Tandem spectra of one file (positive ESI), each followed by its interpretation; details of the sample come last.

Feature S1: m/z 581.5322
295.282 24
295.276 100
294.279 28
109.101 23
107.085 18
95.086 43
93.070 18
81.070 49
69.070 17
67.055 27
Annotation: Small ions: 109.101 C8H13+, 107.085 C8H11+, 95.086 C7H11+, 93.070 C7H9+, 81.070 C6H9+, 69.070 C5H9+, 67.055 C5H7+. No formula scored well. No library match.

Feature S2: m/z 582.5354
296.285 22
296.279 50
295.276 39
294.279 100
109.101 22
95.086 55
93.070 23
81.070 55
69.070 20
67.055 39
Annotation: Small ions: 109.101 C8H13+, 95.086 C7H11+, 93.070 C7H9+, 81.070 C6H9+, 69.070 C5H9+, 67.055 C5H7+. No formula scored well. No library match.

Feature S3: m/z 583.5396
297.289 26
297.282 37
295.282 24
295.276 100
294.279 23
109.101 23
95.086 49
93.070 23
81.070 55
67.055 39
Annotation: Small ions: 109.101 C8H13+, 95.086 C7H11+, 93.070 C7H9+, 81.070 C6H9+, 67.055 C5H7+. No formula scored well. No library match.

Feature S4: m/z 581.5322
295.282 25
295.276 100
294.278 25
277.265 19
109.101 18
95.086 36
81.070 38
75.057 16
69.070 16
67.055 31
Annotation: Small ions: 109.101 C8H13+, 95.086 C7H11+, 81.070 C6H9+, 69.070 C5H9+, 67.055 C5H7+. No formula scored well. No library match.

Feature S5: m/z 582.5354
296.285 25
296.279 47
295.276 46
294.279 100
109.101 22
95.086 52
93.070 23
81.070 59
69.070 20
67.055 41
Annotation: Small ions: 109.101 C8H13+, 95.086 C7H11+, 93.070 C7H9+, 81.070 C6H9+, 69.070 C5H9+, 67.055 C5H7+. Formula candidates: C38H68N3O+ 0.19. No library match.

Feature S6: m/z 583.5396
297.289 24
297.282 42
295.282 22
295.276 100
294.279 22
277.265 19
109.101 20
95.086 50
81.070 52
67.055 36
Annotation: Small ions: 109.101 C8H13+, 95.086 C7H11+, 81.070 C6H9+. No formula scored well. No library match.

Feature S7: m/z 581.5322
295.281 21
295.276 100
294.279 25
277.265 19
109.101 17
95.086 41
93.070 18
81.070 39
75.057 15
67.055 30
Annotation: Small ions: 109.101 C8H13+, 95.086 C7H11+, 93.070 C7H9+, 81.070 C6H9+, 67.055 C5H7+. No formula scored well. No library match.

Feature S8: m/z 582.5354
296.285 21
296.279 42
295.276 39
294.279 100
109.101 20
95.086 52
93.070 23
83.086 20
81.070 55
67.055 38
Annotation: Small ions: 109.101 C8H13+, 95.086 C7H11+, 93.070 C7H9+, 83.086 C6H11+, 81.070 C6H9+, 67.055 C5H7+. Formula candidates: C38H68N3O+ 0.21. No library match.

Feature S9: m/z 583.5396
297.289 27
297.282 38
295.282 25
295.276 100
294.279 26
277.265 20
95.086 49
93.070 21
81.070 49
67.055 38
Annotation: Small ions: 95.086 C7H11+, 93.070 C7H9+, 81.070 C6H9+. No formula scored well. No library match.

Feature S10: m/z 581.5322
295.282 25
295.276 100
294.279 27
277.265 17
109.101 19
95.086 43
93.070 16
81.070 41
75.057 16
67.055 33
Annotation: Small ions: 109.101 C8H13+, 95.086 C7H11+, 93.070 C7H9+, 81.070 C6H9+. No formula scored well. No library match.

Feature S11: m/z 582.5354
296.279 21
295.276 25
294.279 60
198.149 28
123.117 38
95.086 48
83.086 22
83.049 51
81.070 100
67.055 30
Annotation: Small ions: 123.117 C9H15+, 95.086 C7H11+, 83.086 C6H11+, 83.049 C5H7O+, 81.070 C6H9+. No formula scored well. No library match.

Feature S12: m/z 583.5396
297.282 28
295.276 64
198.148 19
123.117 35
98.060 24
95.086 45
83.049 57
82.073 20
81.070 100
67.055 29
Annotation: Small ions: 123.117 C9H15+, 98.060 C5H8NO+, 95.086 C7H11+, 83.049 C5H7O+, 81.070 C6H9+. No formula scored well. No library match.

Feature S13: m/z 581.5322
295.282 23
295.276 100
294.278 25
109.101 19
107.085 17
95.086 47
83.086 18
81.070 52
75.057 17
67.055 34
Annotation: Small ions: 109.101 C8H13+, 107.085 C8H11+, 95.086 C7H11+, 83.086 C6H11+, 81.070 C6H9+. No formula scored well. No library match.

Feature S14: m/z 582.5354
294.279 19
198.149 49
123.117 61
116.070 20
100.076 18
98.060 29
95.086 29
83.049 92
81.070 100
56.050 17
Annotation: Small ions: 123.117 C9H15+, 116.070 C5H10NO2+, 100.076 C5H10NO+, 98.060 C5H8NO+, 95.086 C7H11+, 83.049 C5H7O+, 81.070 C6H9+. No formula scored well. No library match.

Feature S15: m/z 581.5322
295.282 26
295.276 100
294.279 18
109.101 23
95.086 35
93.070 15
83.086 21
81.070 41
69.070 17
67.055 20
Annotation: Small ions: 109.101 C8H13+, 95.086 C7H11+, 93.070 C7H9+, 83.086 C6H11+, 81.070 C6H9+, 69.070 C5H9+. No formula scored well. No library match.

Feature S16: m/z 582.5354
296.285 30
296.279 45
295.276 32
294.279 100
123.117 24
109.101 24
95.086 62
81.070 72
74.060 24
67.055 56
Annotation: Small ions: 123.117 C9H15+, 109.101 C8H13+, 95.086 C7H11+, 81.070 C6H9+, 74.060 C3H8NO+. No formula scored well. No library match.

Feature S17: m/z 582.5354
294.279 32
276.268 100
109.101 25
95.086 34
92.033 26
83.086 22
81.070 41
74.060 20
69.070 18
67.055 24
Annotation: Small ions: 109.101 C8H13+, 95.086 C7H11+, 83.086 C6H11+, 81.070 C6H9+, 74.060 C3H8NO+, 69.070 C5H9+. No formula scored well. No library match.

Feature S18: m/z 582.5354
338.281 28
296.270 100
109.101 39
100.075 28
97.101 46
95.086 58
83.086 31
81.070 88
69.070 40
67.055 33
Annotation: Small ions: 109.101 C8H13+, 97.101 C7H13+, 95.086 C7H11+, 83.086 C6H11+, 81.070 C6H9+. No formula scored well. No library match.

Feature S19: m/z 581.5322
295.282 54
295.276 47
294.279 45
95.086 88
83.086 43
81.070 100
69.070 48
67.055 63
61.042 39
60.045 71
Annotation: Small ions: 95.086 C7H11+, 83.086 C6H11+, 81.070 C6H9+. No formula scored well. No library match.

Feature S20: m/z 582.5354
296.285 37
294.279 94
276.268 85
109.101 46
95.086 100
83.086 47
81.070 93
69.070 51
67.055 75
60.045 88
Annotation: Small ions: 109.101 C8H13+, 95.086 C7H11+, 83.086 C6H11+, 81.070 C6H9+, 69.070 C5H9+. Formula candidates: C38H68N3O+ 0.20. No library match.

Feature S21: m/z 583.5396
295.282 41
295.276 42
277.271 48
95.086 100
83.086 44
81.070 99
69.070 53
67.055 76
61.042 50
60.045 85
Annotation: Small ions: 95.086 C7H11+, 83.086 C6H11+, 81.070 C6H9+, 69.070 C5H9+. No formula scored well. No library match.

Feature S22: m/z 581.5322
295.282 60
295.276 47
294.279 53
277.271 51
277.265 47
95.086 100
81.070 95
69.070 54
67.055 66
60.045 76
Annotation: Small ions: 95.086 C7H11+, 81.070 C6H9+, 69.070 C5H9+. No formula scored well. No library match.

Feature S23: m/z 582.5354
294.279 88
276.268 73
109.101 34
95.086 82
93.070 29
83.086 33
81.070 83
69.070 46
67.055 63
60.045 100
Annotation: Small ions: 109.101 C8H13+, 95.086 C7H11+, 93.070 C7H9+, 83.086 C6H11+, 81.070 C6H9+. No formula scored well. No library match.

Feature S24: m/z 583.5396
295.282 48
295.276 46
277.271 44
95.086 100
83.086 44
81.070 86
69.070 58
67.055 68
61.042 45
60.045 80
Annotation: Small ions: 95.086 C7H11+, 83.086 C6H11+, 81.070 C6H9+, 69.070 C5H9+. No formula scored well. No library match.

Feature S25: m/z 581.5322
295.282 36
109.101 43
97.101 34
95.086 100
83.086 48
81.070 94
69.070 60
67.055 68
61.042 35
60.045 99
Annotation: Small ions: 109.101 C8H13+, 97.101 C7H13+, 95.086 C7H11+, 83.086 C6H11+, 81.070 C6H9+, 69.070 C5H9+. No formula scored well. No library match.

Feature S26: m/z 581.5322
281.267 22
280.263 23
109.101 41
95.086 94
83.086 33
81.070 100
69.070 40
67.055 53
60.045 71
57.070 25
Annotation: Small ions: 109.101 C8H13+, 95.086 C7H11+, 83.086 C6H11+, 81.070 C6H9+, 69.070 C5H9+. No formula scored well. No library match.

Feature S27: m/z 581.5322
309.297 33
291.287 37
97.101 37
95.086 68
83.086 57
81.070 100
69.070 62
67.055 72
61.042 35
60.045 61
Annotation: Small ions: 97.101 C7H13+, 95.086 C7H11+, 83.086 C6H11+, 81.070 C6H9+. No formula scored well. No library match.

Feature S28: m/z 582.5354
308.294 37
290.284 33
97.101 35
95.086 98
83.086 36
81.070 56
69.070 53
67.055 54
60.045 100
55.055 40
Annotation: Small ions: 97.101 C7H13+, 95.086 C7H11+, 83.086 C6H11+, 81.070 C6H9+, 69.070 C5H9+. No formula scored well. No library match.

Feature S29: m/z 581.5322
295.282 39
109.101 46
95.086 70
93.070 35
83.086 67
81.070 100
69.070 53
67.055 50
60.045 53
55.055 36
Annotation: Small ions: 109.101 C8H13+, 95.086 C7H11+, 93.070 C7H9+, 83.086 C6H11+, 81.070 C6H9+, 69.070 C5H9+. No formula scored well. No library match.

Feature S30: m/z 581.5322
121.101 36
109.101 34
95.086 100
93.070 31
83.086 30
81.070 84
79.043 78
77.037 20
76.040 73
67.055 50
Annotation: Small ions: 121.101 C9H13+, 109.101 C8H13+, 95.086 C7H11+, 93.070 C7H9+, 83.086 C6H11+, 81.070 C6H9+, 76.040 C2H6NO2+. No formula scored well. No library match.

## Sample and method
Organism: Bacteroides thetaiotaomicron
Study design: Gut bacterium Bacteroides thetaiotaomicron was grown with alkyne-labelled palmitic acid to trace its sphingolipids to mouse host tissues. Wild-type and a sphingolipid-null mutant were compared for lipid transfer and effects on skin. These runs are bacterial culture MS analyses with isotope-labelled and alkyne-labelled precursors.
Genotype: wild type
Method: positive mode, data-dependent MS2
Strain: VPI-5482
Study: Labeled B. thetaiotaomicron sphingolipids and host systems
